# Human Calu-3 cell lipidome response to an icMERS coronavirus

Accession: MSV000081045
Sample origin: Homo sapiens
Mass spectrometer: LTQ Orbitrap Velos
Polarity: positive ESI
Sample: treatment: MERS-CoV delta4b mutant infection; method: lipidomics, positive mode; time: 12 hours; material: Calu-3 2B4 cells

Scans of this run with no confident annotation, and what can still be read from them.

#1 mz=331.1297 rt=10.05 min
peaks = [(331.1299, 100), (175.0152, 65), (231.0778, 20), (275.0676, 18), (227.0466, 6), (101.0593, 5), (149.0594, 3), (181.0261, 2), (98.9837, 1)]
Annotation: Best ion formula, uncertain: C15H24O6P+.
Chance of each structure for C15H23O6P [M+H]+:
CCCCOP(=O)(OCC1(CO)COC1)Oc1ccccc1 (in silico), p=0.15
other, p=0.85
Peaks:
101.0593 C5H9O2+
149.0594 C9H9O2+ (C6H15O4P lost)
175.0152 C6H8O4P+ (C9H16O2 lost)
227.0466 C10H12O4P+ (C5H12O2 lost)
231.0778 C10H16O4P+ (C5H8O2 lost)
275.0676 C11H16O6P+ (C4H8 lost)
331.1299 C15H24O6P+ (precursor)

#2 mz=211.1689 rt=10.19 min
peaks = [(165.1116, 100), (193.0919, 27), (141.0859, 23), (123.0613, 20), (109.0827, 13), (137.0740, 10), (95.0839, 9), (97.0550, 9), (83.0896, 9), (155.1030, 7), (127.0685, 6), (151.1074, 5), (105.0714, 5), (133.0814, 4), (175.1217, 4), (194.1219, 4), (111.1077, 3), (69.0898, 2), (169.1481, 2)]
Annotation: The ion is C13H23O2+. This scan alone may not settle the call. Some main peaks are unassigned, so the spectrum may be mixed.

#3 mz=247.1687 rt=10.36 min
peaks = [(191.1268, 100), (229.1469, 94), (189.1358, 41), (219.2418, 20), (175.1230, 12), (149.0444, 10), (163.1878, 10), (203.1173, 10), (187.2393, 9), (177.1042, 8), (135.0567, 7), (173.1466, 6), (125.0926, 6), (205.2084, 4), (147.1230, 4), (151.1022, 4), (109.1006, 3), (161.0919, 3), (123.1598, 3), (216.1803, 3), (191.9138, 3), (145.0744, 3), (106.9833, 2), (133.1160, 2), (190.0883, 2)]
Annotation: The ion is C16H23O2+. This scan alone may not settle the call. Some main peaks are unassigned, so the spectrum may be mixed.

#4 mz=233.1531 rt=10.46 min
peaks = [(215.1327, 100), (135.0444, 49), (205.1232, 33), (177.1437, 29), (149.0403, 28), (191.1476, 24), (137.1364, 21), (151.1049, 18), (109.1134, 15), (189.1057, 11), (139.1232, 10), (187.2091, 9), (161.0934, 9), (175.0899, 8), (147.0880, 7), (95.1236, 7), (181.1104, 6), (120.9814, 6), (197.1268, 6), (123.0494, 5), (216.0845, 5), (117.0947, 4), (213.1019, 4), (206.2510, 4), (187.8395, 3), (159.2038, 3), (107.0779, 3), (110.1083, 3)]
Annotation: The ion is C15H21O2+. This scan alone may not settle the call. Some main peaks are unassigned, so the spectrum may be mixed.

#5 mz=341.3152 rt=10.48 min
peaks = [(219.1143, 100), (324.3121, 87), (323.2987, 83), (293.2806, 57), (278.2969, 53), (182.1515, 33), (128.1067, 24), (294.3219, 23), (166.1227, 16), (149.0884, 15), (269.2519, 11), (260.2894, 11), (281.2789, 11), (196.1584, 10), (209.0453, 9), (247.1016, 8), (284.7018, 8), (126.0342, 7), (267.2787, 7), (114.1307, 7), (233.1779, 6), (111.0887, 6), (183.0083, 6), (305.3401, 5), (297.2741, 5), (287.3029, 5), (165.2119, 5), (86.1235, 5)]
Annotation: Best ion formula, uncertain: C20H41N2O2+. Some main peaks are unassigned, so the spectrum may be mixed.

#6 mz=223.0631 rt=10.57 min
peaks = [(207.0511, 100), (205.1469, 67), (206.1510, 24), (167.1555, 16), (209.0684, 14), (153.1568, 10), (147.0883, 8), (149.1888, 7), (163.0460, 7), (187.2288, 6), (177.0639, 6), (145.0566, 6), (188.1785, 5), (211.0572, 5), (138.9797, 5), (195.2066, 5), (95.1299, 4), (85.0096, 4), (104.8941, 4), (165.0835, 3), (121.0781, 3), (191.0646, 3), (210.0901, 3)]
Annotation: Reads as siloxane background ion. This scan alone may not settle the call.

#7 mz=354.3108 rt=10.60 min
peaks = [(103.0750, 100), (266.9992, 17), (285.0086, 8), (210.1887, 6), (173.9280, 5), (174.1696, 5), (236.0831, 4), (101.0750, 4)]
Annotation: Formula candidates: C20H40N3O2+ 0.22. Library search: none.

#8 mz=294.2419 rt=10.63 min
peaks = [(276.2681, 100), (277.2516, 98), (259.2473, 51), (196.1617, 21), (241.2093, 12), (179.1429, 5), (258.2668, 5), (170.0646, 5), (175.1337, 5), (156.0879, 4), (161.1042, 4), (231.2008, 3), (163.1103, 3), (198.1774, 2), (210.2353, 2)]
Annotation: The ion is C18H32NO2+. This scan alone may not settle the call. Some main peaks are unassigned, so the spectrum may be mixed.

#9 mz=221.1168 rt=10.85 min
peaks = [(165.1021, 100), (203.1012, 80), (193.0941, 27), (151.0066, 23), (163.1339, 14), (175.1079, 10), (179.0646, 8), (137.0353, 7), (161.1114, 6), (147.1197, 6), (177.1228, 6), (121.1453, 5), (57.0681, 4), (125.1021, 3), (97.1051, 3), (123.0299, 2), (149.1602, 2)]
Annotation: The ion is C13H17O3+. This scan alone may not settle the call. Some main peaks are unassigned, so the spectrum may be mixed.

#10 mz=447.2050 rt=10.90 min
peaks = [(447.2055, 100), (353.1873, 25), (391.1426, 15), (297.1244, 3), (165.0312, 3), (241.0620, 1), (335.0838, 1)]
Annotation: Precursor loses C4H8 to 391.1426. Formula candidates: C21H37O6P2+ 0.34. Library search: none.

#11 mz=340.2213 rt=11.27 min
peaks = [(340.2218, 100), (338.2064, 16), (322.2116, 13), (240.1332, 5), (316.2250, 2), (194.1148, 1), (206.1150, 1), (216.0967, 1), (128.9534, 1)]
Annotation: Precursor loses H2O to 322.2116. Formula candidates: C17H30N3O4+ 0.73. The first would be C17H29N3O4 as [M+H]+. Assuming C17H30N3O4+: assigned ions: 322.2116 C17H28N3O3+, 240.1332 C11H18N3O3+, 216.0967 C8H14N3O4+. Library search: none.

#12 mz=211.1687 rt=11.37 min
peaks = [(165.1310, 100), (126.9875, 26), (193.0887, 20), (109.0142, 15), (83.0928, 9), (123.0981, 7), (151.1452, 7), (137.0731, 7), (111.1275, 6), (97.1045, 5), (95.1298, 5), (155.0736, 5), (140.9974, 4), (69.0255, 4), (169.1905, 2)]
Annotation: Best ion formula, uncertain: C13H23O2+. This scan alone may not settle the call. Some main peaks are unassigned, so the spectrum may be mixed.

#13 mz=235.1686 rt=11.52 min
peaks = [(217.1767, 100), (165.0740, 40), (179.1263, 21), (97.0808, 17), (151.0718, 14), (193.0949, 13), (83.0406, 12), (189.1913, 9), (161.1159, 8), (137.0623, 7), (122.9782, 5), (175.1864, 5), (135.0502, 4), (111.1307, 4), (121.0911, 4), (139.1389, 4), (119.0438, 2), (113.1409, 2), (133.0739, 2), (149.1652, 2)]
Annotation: The ion is C15H23O2+. This scan alone may not settle the call. Some main peaks are unassigned, so the spectrum may be mixed.

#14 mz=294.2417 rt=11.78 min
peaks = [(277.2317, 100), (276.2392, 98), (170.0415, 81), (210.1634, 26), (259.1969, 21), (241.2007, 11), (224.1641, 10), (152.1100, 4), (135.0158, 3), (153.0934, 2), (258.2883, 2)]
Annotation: Best ion formula, uncertain: C18H32NO2+. This scan alone may not settle the call. Some main peaks are unassigned, so the spectrum may be mixed.

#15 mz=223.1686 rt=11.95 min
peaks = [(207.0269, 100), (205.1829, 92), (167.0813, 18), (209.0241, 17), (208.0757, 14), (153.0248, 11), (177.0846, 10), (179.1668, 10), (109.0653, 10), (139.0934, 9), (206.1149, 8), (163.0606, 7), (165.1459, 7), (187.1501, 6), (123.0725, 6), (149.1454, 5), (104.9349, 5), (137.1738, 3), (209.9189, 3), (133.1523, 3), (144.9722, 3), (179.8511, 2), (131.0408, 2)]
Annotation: Best ion formula, uncertain: C14H23O2+. This scan alone may not settle the call. Some main peaks are unassigned, so the spectrum may be mixed.

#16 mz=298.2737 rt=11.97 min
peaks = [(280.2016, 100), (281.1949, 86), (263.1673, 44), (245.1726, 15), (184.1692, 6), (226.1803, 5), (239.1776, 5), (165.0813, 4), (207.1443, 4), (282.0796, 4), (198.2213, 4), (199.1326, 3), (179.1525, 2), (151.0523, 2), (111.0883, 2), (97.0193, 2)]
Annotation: Best ion formula, uncertain: C18H36NO2+. This scan alone may not settle the call. Some main peaks are unassigned, so the spectrum may be mixed.

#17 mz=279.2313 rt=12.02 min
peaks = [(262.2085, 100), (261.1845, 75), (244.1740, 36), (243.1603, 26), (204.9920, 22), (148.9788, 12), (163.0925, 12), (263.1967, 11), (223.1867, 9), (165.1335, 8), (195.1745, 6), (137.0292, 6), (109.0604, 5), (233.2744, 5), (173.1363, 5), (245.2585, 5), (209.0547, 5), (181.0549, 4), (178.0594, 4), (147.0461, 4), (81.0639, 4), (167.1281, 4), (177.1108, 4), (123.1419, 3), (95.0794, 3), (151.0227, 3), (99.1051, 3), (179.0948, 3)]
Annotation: The ion is C18H31O2+. This scan alone may not settle the call. Some main peaks are unassigned, so the spectrum may be mixed.

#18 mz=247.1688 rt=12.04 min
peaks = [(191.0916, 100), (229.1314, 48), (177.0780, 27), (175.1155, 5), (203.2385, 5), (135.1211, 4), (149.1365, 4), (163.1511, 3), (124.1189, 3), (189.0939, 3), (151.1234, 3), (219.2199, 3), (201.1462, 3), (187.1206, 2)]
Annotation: The ion is C16H23O2+. This scan alone may not settle the call. Some main peaks are unassigned, so the spectrum may be mixed.

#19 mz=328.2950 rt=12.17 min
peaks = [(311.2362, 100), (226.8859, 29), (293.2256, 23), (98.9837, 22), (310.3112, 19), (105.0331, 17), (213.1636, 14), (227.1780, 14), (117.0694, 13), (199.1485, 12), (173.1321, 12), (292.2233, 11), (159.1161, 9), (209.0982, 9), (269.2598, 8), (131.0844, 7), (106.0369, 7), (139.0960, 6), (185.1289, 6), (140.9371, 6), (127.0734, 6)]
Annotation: Best ion formula, uncertain: C18H38N3O2+. This scan alone may not settle the call.
